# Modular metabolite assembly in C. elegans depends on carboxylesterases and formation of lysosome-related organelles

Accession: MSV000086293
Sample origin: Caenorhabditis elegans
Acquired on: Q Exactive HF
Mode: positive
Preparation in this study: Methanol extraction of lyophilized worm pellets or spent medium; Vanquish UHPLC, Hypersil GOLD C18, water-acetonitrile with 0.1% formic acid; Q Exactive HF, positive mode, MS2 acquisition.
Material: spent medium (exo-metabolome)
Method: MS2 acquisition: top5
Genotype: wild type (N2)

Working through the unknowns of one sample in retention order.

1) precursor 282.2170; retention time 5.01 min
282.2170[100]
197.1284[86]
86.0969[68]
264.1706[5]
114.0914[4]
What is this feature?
Ion C15H28N3O2+, likely [M+H]+ of C15H27N3O2; structure open.
Candidates for C15H27N3O2 [M+H]+, with the chance of each: 0.12 CC1NC(=O)NC1CCCCCC(=O)N1CCCCC1 (in silico) | 0.88 none of these
Peaks: 86.0969 C5H12N+ | 114.0914 C6H12NO+ | 197.1284 C10H17N2O2+ (C5H11N lost) | 282.2170 C15H28N3O2+ precursor

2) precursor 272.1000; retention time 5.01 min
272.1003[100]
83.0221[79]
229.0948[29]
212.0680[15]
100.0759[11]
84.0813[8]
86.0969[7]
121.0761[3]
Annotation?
Ion C12H15N3NaO3+, likely [M+Na]+ of C12H15N3O3; structure open.
Peaks: 84.0813 C5H10N+ | 86.0969 C5H12N+ | 100.0759 C5H10NO+ | 121.0761 C7H9N2+ | 212.0680 C11H11NNaO2+ (CH4N2O lost) | 229.0948 C11H14N2NaO2+ (HNCO lost) | 272.1003 C12H15N3NaO3+ precursor

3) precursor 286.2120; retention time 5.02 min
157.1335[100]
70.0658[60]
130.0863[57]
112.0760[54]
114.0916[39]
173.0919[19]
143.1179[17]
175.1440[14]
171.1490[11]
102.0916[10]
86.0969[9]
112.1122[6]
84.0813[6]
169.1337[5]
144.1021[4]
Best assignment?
Best ion formula, uncertain: C14H28N3O3+.
Peaks: 70.0658 C4H8N+ | 84.0813 C5H10N+ | 86.0969 C5H12N+ | 102.0916 C5H12NO+ | 112.0760 C6H10NO+ | 112.1122 C7H14N+ | 114.0916 C6H12NO+ | 130.0863 C6H12NO2+ | 143.1179 C7H15N2O+ | 144.1021 C7H14NO2+ | 157.1335 C8H17N2O+ | 169.1337 C9H17N2O+ | 171.1490 C9H19N2O+ | 173.0919 C7H13N2O3+ | 175.1440 C8H19N2O2+

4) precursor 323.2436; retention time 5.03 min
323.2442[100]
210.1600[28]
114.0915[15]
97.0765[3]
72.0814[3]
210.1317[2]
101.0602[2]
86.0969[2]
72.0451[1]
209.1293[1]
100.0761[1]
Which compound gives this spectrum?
Best ion formula, uncertain: C17H31N4O2+. Another ion of the same compound would help confirm this.
Peaks: 72.0451 C3H6NO+ | 72.0814 C4H10N+ | 86.0969 C5H12N+ | 97.0765 C5H9N2+ | 100.0761 C5H10NO+ | 101.0602 C5H9O2+ | 114.0915 C6H12NO+ | 209.1293 C11H17N2O2+ | 210.1600 C11H20N3O+ | 323.2442 C17H31N4O2+ precursor

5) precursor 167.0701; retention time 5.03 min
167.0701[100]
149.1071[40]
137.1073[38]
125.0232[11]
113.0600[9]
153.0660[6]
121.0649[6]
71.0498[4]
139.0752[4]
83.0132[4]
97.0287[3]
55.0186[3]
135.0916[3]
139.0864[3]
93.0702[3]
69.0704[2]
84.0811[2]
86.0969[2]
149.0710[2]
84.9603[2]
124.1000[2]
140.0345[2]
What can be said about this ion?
Ion C9H11O3+, likely [M+H]+ of C9H10O3; structure open.

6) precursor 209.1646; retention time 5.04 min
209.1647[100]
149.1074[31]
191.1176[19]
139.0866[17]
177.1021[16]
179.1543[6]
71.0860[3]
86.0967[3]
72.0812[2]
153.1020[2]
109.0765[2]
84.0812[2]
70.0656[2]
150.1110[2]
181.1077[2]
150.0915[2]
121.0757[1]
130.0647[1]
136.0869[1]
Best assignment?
Best ion formula, uncertain: C12H21N2O+.
Peaks: 70.0656 C4H8N+ | 71.0860 C5H11+ | 72.0812 C4H10N+ | 84.0812 C5H10N+ | 86.0967 C5H12N+ | 109.0765 C6H9N2+ | 121.0757 C7H9N2+ (C5H12O lost) | 139.0866 C7H11N2O+ (C5H10 lost) | 149.1074 C9H13N2+ (C3H8O lost) | 150.0915 C9H12NO+ (C3H9N lost) | 153.1020 C8H13N2O+ (C4H8 lost) | 179.1543 C11H19N2+ (CH2O lost) | 209.1647 C12H21N2O+ precursor

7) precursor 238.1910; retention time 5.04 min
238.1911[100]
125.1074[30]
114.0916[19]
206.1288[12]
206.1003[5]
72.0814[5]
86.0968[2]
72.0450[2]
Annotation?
Best ion formula, uncertain: C13H24N3O+.
Peaks: 72.0450 C3H6NO+ | 72.0814 C4H10N+ | 86.0968 C5H12N+ | 114.0916 C6H12NO+ | 125.1074 C7H13N2+ | 238.1911 C13H24N3O+ precursor

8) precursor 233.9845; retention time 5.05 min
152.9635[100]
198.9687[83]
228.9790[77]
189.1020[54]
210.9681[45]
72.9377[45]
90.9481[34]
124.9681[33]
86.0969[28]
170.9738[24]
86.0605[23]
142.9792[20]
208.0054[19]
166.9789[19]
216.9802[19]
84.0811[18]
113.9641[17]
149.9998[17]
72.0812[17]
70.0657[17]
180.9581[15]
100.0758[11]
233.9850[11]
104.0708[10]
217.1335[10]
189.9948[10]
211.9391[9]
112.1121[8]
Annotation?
No confident formula. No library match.

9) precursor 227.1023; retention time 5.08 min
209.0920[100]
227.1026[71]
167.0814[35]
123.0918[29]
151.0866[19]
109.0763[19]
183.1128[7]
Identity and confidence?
Ion C10H15N2O4+, likely [M+H]+ of C10H14N2O4; structure open.
Peaks: 109.0763 C6H9N2+ | 123.0918 C7H11N2+ | 151.0866 C8H11N2O+ (C2H4O3 lost) | 167.0814 C8H11N2O2+ (C2H4O2 lost) | 183.1128 C9H15N2O2+ (CO2 lost) | 209.0920 C10H13N2O3+ (H2O lost) | 227.1026 C10H15N2O4+ precursor

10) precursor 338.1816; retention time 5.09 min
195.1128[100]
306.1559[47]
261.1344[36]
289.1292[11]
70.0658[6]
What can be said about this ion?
Best ion formula, uncertain: C15H24N5O4+. This spectrum alone may not be enough to confirm it.
Candidates for C15H23N5O4 [M+H]+, with the chance of each: 0.21 Kyotorphin, N=C(N)NCCCC(NC(=O)C(N)Cc1ccc(O)cc1)C(=O)O | 0.16 Arginyltyrosine, N=C(N)NCCCC(N)C(=O)NC(Cc1ccc(O)cc1)C(=O)O | 0.63 none of these
Peaks: 70.0658 C4H8N+ | 195.1128 C10H15N2O2+ | 261.1344 C13H17N4O2+ (C2H7NO2 lost)

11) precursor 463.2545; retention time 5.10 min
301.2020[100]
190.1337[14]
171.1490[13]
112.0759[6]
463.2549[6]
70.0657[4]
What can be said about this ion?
Losses from the precursor: C6H10O5 to 301.2020. Low-mass fragments fit 112.0759 C6H10NO+. No confident formula. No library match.

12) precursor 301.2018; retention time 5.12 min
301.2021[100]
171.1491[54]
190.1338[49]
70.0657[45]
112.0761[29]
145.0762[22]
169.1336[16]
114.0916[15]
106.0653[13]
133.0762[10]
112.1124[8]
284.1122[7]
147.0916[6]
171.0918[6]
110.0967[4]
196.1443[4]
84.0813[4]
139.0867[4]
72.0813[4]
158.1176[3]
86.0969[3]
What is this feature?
Low-mass fragments fit 171.0918 C11H11N2+, 169.1336 C9H17N2O+, 147.0916 C9H11N2+, 145.0762 C9H9N2+, 139.0867 C7H11N2O+, 133.0762 C8H9N2+, 114.0916 C6H12NO+, 112.1124 C7H14N+, 112.0761 C6H10NO+, 110.0967 C7H12N+, 106.0653 C7H8N+, 86.0969 C5H12N+, 84.0813 C5H10N+, 72.0813 C4H10N+, 70.0657 C4H8N+. Commonly read as 70.0657 (proline immonium), though other structures fit. No confident formula. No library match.

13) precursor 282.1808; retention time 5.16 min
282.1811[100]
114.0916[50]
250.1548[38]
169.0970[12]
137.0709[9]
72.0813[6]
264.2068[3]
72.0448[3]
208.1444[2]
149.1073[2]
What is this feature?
Ion C14H24N3O3+, likely [M+H]+ of C14H23N3O3; structure open.
Peaks: 72.0448 C3H6NO+ | 72.0813 C4H10N+ | 114.0916 C6H12NO+ | 137.0709 C7H9N2O+ | 149.1073 C9H13N2+ | 169.0970 C8H13N2O2+ | 208.1444 C11H18N3O+ (C3H6O2 lost) | 250.1548 C13H20N3O2+ (CH4O lost) | 282.1811 C14H24N3O3+ precursor

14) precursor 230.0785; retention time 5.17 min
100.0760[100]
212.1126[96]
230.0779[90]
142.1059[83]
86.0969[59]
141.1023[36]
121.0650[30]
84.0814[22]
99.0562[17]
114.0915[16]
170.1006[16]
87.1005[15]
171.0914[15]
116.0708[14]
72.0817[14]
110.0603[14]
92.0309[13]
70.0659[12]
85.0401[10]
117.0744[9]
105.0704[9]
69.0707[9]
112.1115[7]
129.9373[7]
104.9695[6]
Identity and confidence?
Low-mass fragments fit 141.1023 C7H13N2O+, 121.0650 C8H9O+, 116.0708 C5H10NO2+, 110.0603 C6H8NO+, 105.0704 C8H9+, 100.0760 C5H10NO+, 86.0969 C5H12N+, 85.0401 C3H5N2O+, 84.0814 C5H10N+. Commonly read as 86.0969 (leucine or isoleucine immonium), 84.0814 (lysine or pipecolate immonium), though other structures fit. No confident formula. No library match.

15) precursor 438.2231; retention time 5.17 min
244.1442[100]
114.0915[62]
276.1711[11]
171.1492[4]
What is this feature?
Losses from the precursor: C6H10O5 to 276.1711. Low-mass fragments fit 114.0915 C6H12NO+. No confident formula. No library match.

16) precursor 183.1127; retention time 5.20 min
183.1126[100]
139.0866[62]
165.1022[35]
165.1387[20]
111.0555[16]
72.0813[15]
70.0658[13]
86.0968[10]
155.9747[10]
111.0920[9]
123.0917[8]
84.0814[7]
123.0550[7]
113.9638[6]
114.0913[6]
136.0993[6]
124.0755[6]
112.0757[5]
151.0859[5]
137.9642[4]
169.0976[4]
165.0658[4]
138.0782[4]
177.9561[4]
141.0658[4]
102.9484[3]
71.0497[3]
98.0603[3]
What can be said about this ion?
Best ion formula, uncertain: C9H15N2O2+.
Peaks: 70.0658 C4H8N+ | 71.0497 C4H7O+ | 72.0813 C4H10N+ | 84.0814 C5H10N+ (C4H5NO2 lost) | 86.0968 C5H12N+ (C4H3NO2 lost) | 98.0603 C5H8NO+ (C4H7NO lost) | 111.0555 C5H7N2O+ (C4H8O lost) | 111.0920 C6H11N2+ (C3H4O2 lost) | 112.0757 C6H10NO+ (C3H5NO lost) | 114.0913 C6H12NO+ (C3H3NO lost) | 123.0550 C6H7N2O+ (C3H8O lost) | 123.0917 C7H11N2+ (C2H4O2 lost) | 124.0755 C7H10NO+ (C2H5NO lost) | 139.0866 C7H11N2O+ (C2H4O lost) | 141.0658 C6H9N2O2+ (C3H6 lost) | 165.1022 C9H13N2O+ (H2O lost) | 169.0976 C8H13N2O2+ (CH2 lost) | 183.1126 C9H15N2O2+ precursor

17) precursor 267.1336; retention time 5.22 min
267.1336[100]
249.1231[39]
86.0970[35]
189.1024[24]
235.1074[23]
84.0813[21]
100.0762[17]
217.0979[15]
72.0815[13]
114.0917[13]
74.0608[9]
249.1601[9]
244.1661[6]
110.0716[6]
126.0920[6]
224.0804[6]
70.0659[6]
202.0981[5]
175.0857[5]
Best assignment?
Best ion formula, uncertain: C13H19N2O4+.
Peaks: 70.0659 C4H8N+ | 72.0815 C4H10N+ | 74.0608 C3H8NO+ | 84.0813 C5H10N+ | 86.0970 C5H12N+ | 100.0762 C5H10NO+ | 114.0917 C6H12NO+ | 126.0920 C7H12NO+ | 189.1024 C11H13N2O+ (C2H6O3 lost) | 217.0979 C12H13N2O2+ (CH6O2 lost) | 224.0804 C10H12N2O4+• | 235.1074 C12H15N2O3+ (CH4O lost) | 267.1336 C13H19N2O4+ precursor

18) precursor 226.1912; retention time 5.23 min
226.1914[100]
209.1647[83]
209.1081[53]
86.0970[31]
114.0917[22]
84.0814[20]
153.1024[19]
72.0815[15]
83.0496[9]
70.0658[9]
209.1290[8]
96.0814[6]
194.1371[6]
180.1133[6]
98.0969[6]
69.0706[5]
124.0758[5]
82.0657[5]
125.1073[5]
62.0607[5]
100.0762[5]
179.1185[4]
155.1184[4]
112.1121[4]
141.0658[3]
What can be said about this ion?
Ion C12H24N3O+, likely [M+H]+ of C12H23N3O; structure open.
Peaks: 62.0607 C2H8NO+ | 69.0706 C5H9+ | 70.0658 C4H8N+ | 72.0815 C4H10N+ | 82.0657 C5H8N+ | 83.0496 C5H7O+ | 84.0814 C5H10N+ | 86.0970 C5H12N+ | 96.0814 C6H10N+ | 98.0969 C6H12N+ | 100.0762 C5H10NO+ | 112.1121 C7H14N+ | 114.0917 C6H12NO+ | 124.0758 C7H10NO+ | 125.1073 C7H13N2+ | 153.1024 C8H13N2O+ (C4H11N lost) | 155.1184 C8H15N2O+ (C4H9N lost) | 209.1647 C12H21N2O+ (NH3 lost) | 226.1914 C12H24N3O+ precursor

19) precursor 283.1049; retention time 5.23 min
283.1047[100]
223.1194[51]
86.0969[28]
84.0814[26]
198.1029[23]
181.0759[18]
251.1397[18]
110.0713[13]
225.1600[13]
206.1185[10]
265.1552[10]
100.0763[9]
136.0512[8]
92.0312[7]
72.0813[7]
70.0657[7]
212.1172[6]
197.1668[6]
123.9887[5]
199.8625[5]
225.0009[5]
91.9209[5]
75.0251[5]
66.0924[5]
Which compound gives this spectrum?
The ion is C14H16N2NaO3+. Another ion of the same compound would help confirm this.
Peaks: 70.0657 C4H8N+ | 72.0813 C4H10N+ | 84.0814 C5H10N+ | 86.0969 C5H12N+ | 100.0763 C5H10NO+ | 181.0759 C12H9N2+ | 198.1029 C12H15NaO+• | 206.1185 C12H16NO2+ (C2NNaO lost) | 283.1047 C14H16N2NaO3+ precursor
